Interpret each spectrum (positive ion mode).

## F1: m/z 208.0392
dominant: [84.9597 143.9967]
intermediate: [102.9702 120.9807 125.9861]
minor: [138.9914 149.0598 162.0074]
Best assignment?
Reads as calcium adduct ion (CaC7H10N3O2+). Estimated probability 0.80. tR 325 s.

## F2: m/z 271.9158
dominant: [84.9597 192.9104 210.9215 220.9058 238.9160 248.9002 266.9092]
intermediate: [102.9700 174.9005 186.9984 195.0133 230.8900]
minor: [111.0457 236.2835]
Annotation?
Reads as inorganic or metal-containing ion. Estimated probability 0.80. tR 326 s.

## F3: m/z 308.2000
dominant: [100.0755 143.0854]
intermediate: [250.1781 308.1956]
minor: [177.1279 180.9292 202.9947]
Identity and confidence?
Ion formula probably C21H26NO+. Estimated probability 0.58. tR 327 s.
Peak formulas, by exact mass: m/z 100.0755 C5H10NO+ | m/z 143.0854 C11H11+ | m/z 177.1279 C12H17O+

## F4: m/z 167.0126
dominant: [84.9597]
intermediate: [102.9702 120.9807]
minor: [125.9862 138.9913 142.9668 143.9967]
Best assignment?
Reads as inorganic or metal-containing ion. Estimated probability 0.80. tR 327 s.

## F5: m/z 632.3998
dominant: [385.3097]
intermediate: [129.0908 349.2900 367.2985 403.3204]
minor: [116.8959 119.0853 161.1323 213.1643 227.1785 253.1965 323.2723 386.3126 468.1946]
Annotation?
Ion formula probably C32H58NO11+. Much of the strong signal is not assigned to this ion. tR 328 s.

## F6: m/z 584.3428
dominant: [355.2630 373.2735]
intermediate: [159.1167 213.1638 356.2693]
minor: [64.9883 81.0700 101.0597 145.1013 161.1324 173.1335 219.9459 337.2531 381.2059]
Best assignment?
C30H50NO10+; most likely C30H46O10 as [M+NH4]+. No structure assigned. Estimated probability 0.76. tR 328 s.
Peak formulas, by exact mass: m/z 81.0700 C6H9+ | m/z 101.0597 C5H9O2+ | m/z 145.1013 C11H13+ | m/z 159.1167 C12H15+ | m/z 161.1324 C12H17+ | m/z 213.1638 C16H21+ | m/z 355.2630 C24H35O2+ | m/z 373.2735 C24H37O3+

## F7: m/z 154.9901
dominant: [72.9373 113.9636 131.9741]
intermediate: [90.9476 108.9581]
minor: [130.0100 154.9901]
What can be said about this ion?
Reads as inorganic or metal-containing ion. Estimated probability 0.80. tR 329 s.

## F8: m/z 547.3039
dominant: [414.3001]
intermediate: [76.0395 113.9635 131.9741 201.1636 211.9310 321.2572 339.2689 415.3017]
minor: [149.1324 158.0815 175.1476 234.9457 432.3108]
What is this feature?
Composition C26H47N2O8S+; not identified further. This scan alone may not settle the call. tR 330 s.

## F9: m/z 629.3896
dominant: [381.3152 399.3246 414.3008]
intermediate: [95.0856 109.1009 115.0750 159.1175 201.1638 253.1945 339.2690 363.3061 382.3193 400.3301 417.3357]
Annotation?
Ion formula probably C33H57O11+. This scan alone may not settle the call. tR 332 s.

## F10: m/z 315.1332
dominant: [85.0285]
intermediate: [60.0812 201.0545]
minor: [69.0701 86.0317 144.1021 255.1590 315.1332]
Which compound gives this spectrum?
Composition C17H19N2O4+; not identified further. This scan alone may not settle the call. Estimated probability 0.92. tR 333 s.
Peak formulas, by exact mass: m/z 60.0812 C3H10N+ | m/z 85.0285 C4H5O2+ | m/z 201.0545 C12H9O3+ | m/z 315.1332 C17H19N2O4+ (precursor)

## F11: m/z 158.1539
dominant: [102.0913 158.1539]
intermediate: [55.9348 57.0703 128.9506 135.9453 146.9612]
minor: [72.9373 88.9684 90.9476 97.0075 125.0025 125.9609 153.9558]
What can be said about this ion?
C9H20NO+; most likely C9H19NO as [M+H]+. No structure assigned. tR 334 s.

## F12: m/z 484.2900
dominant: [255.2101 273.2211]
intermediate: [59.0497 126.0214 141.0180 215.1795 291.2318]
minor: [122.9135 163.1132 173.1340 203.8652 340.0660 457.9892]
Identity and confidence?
[M+NH4]+ of C25H38O8; a weak lead is Androsterone glucuronide, CC12CCC3C(CCC4CC(OC5OC(C(=O)O)C(O)C(O)C5O)CCC43C)C1CCC2=O or something close to it. Class: Steroids and steroid derivatives. Estimated probability 0.67. tR 335 s.
Peak formulas, by exact mass: m/z 59.0497 C3H7O+ | m/z 141.0180 C6H5O4+ | m/z 215.1795 C16H23+ | m/z 255.2101 C19H27+ | m/z 273.2211 C19H29O+ | m/z 291.2318 C19H31O2+
Ranked candidates for C25H38O8 [M+NH4]+: Androsterone glucuronide, CC12CCC3C(CCC4CC(OC5OC(C(=O)O)C(O)C(O)C5O)CCC43C)C1CCC2=O: 0.67 | 5alpha-dihydrotestosterone 17-O-(beta-glucuronate), CC12CCC(=O)CC1CCC1C2CCC2(C)C(OC3OC(C(=O)O)C(O)C(O)C3O)CCC12: 0.20 | none of these: 0.13

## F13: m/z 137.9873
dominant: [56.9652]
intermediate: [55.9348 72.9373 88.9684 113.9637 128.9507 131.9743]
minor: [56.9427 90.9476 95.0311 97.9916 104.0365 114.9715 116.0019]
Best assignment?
Reads as inorganic or metal-containing ion. Estimated probability 0.80. tR 335 s.

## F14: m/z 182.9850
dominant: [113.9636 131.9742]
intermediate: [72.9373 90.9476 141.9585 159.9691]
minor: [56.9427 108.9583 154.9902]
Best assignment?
Reads as inorganic or metal-containing ion. Estimated probability 0.80. tR 336 s.

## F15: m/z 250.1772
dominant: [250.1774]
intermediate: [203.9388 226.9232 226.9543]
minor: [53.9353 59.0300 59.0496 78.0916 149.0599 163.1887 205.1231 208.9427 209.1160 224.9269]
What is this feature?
Reads as inorganic or metal-containing ion. This scan alone may not settle the call. Estimated probability 0.78. tR 337 s.

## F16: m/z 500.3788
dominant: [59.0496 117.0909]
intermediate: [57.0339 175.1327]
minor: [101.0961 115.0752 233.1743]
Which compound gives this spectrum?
[M+NH4]+ of C24H50O9, probably PPG (8), CC(O)COC(C)COC(C)COC(C)COC(C)COC(C)COC(C)COC(C)CO. Class: Organooxygen compounds. Estimated probability 0.72. tR 338 s.
Peak formulas, by exact mass: m/z 57.0339 C3H5O+ | m/z 59.0496 C3H7O+ | m/z 115.0752 C6H11O2+ | m/z 117.0909 C6H13O2+ | m/z 175.1327 C9H19O3+ | m/z 233.1743 C12H25O4+
Ranked candidates for C24H50O9 [M+NH4]+: PPG (8), CC(O)COC(C)COC(C)COC(C)COC(C)COC(C)COC(C)COC(C)CO: 0.72 | CC(O)COC(C)COC(C)COC(C)COCC(C)OCC(C)OCC(C)OCC(C)O: 0.06 | none of these: 0.22

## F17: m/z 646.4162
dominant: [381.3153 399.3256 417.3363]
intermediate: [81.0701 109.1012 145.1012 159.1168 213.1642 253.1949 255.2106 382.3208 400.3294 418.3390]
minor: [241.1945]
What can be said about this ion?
C33H60NO11+; most likely C33H56O11 as [M+NH4]+. No structure assigned. tR 338 s.

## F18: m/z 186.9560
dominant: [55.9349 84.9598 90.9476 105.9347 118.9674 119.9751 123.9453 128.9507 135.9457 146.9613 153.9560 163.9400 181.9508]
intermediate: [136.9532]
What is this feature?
Reads as inorganic or metal-containing ion. Estimated probability 0.80. tR 339 s.

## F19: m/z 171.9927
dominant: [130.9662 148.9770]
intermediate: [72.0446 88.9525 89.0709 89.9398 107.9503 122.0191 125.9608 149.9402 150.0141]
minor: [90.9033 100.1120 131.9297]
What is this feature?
Reads as inorganic or metal-containing ion. Estimated probability 0.80. tR 342 s.

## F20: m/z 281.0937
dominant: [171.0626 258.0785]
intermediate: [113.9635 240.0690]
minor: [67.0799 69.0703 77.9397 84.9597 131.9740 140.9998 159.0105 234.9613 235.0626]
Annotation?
Reads as iron adduct ion (FeC12H21N2O2+). Estimated probability 0.77. tR 342 s.

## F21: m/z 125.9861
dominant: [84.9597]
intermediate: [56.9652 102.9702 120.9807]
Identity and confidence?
Reads as calcium adduct ion (CaC3H4NO2+). Estimated probability 0.65. tR 342 s.

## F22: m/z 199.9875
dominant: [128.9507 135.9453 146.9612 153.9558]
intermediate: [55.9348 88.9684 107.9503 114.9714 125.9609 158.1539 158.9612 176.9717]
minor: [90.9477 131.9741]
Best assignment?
Reads as inorganic or metal-containing ion. Estimated probability 0.80. tR 342 s.

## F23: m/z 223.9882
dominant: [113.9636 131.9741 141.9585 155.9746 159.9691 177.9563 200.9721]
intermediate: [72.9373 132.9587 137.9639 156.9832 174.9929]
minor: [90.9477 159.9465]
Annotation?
Reads as inorganic or metal-containing ion. Estimated probability 0.80. tR 344 s.

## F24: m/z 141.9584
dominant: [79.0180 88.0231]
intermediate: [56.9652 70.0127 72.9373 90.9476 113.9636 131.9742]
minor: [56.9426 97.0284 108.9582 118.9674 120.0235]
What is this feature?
Reads as inorganic or metal-containing ion. Estimated probability 0.80. tR 346 s.

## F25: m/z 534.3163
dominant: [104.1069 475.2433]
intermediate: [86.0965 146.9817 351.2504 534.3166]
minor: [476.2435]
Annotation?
Tentatively the lipid LPC 16:0;O (C24H50NO8P, [M+Na]+). Estimated probability 0.97. tR 347 s.
Peak formulas, by exact mass: m/z 86.0965 C5H12N+ | m/z 104.1069 C5H14NO+ | m/z 146.9817 C2H5NaO4P+ | m/z 351.2504 C19H36NaO4+ | m/z 475.2433 C21H41NaO8P+ (loss of C3H9N) | m/z 534.3166 C24H50NNaO8P+ (precursor)

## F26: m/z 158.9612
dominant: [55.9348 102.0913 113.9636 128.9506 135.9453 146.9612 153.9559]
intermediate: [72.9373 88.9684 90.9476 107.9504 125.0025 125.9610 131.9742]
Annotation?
Reads as inorganic or metal-containing ion. Estimated probability 0.80. tR 348 s.

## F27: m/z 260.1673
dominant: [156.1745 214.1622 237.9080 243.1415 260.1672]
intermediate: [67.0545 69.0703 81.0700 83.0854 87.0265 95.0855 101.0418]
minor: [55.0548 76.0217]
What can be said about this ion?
Tentatively 2-nonyl-1,3-thiazolidine-4-carboxylic acid, CCCCCCCCCC1NC(C(=O)O)CS1 (C13H25NO2S, [M+H]+). Class: Carboxylic acids and derivatives. Estimated probability 0.55. tR 350 s.
Peak formulas, by exact mass: m/z 55.0548 C4H7+ | m/z 67.0545 C5H7+ | m/z 69.0703 C5H9+ | m/z 76.0217 C2H6NS+ | m/z 81.0700 C6H9+ | m/z 83.0854 C6H11+ | m/z 87.0265 C4H7S+ | m/z 95.0855 C7H11+ | m/z 101.0418 C5H9S+ | m/z 156.1745 C10H22N+ | m/z 214.1622 C12H24NS+ (loss of CH2O2) | m/z 243.1415 C13H23O2S+ (loss of NH3) | m/z 260.1672 C13H26NO2S+ (precursor)
Ranked candidates for C13H25NO2S [M+H]+: 2-nonyl-1,3-thiazolidine-4-carboxylic acid, CCCCCCCCCC1NC(C(=O)O)CS1: 0.55 | none of these: 0.45

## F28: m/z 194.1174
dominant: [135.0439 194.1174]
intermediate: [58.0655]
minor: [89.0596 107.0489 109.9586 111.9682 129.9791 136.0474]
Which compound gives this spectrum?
C11H16NO2+; most likely C11H16NO2 as [M]+. No structure assigned. Estimated probability 0.88. tR 350 s.
Peak formulas, by exact mass: m/z 58.0655 C3H8N+ | m/z 107.0489 C7H7O+ (loss of C4H9NO) | m/z 135.0439 C8H7O2+ (loss of C3H9N) | m/z 194.1174 C11H16NO2+ (precursor)
Ranked candidates for C11H16NO2 [M]+: (4-carboxyphenyl)methyl-trimethylazanium, C[N+](C)(C)Cc1ccc(C(=O)O)cc1: 0.56 | (3-carboxyphenyl)methyl-trimethylazanium, C[N+](C)(C)Cc1cccc(C(=O)O)c1: 0.06 | none of these: 0.38

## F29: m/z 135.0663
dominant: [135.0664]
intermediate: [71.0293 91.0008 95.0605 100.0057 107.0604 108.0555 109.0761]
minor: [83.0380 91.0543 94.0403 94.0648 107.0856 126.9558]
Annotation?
Ion formula probably C6H7N4+. tR 353 s.

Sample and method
Organism or sample type: Homo sapiens
Acquired on: Q Exactive
Run details: material: serum (NIST SRM 1950); method: Kinetex 1.7 um C18; extract: 80% ethanol; dose: dilution factor 1
Data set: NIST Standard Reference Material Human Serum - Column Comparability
Keywords: GNPS, NIST, Serum, Chromatography
